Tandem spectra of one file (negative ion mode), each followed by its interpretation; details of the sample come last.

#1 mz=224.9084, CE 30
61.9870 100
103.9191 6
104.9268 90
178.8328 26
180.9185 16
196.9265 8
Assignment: Likely inorganic or metal-containing ion. Eluted at 12.0 min.

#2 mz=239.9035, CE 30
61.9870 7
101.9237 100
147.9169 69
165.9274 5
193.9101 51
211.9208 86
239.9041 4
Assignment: Likely inorganic or metal-containing ion. Eluted at 12.0 min.

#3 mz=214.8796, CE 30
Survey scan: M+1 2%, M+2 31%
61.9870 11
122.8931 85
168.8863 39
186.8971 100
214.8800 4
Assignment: Likely inorganic or metal-containing ion. Eluted at 12.0 min.

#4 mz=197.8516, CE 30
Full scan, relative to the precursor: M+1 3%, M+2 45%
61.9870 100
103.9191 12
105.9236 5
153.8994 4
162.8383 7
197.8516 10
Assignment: Likely inorganic or metal-containing ion. Eluted at 12.1 min.

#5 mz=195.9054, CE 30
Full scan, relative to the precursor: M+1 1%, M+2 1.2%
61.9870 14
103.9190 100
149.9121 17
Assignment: Likely inorganic or metal-containing ion. Eluted at 12.1 min.

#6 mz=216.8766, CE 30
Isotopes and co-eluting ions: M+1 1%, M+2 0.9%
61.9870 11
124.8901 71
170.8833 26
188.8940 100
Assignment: Likely inorganic or metal-containing ion. Eluted at 12.1 min.

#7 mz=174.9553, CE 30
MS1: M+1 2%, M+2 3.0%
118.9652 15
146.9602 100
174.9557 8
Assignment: Likely inorganic or metal-containing ion. Eluted at 12.1 min.

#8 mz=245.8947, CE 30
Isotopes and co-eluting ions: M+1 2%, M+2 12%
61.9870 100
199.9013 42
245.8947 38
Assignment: Likely inorganic or metal-containing ion. A better scan would help confirm this. Eluted at 12.1 min.

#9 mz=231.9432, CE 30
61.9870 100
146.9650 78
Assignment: Likely inorganic or metal-containing ion. Eluted at 12.1 min.

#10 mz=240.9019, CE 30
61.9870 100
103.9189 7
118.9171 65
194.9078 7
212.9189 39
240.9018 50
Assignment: Likely inorganic or metal-containing ion. Eluted at 12.1 min.

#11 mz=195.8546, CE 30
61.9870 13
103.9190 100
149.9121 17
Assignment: Likely inorganic or metal-containing ion. The spectrum may be mixed. Eluted at 12.1 min.

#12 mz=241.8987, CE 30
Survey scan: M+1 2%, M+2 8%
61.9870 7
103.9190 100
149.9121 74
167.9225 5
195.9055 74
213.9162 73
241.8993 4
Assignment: Likely inorganic or metal-containing ion. Eluted at 12.1 min.

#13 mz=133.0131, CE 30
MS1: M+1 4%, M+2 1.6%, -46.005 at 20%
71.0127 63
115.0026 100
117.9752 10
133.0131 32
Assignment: The ion is C4H5O5-. A better scan would help confirm this. Eluted at 12.1 min.
Peak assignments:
133.0131 = C4H5O5- precursor
115.0026 = C4H3O4-
71.0127 = C3H3O2-

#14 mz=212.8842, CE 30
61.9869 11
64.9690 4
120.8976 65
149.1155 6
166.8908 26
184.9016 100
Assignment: Likely inorganic or metal-containing ion. Eluted at 12.1 min.

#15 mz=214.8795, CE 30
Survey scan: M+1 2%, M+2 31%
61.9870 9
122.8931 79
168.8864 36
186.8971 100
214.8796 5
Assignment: Likely inorganic or metal-containing ion. Eluted at 12.1 min.

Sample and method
Sample origin: Arabidopsis thaliana
Mass spectrometer: Thermo Q Exactive HF hybrid Orbitrap
Sample: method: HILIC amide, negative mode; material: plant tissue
Project: Arabidopsis Nit1 knockout metabolomics
Repository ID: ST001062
